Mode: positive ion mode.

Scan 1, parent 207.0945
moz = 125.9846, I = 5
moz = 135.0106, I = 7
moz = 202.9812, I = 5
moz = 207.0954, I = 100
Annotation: Tentative composition C11H15N2S+. RT 145 s.

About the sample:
Organism: Homo sapiens
MS platform: maXis
Study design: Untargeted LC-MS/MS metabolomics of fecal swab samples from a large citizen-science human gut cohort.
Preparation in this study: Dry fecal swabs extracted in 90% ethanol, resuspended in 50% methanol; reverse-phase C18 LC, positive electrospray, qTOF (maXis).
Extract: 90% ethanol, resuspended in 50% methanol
Clinical group: healthy
Material: feces
Title: AmericanGut3K dataset
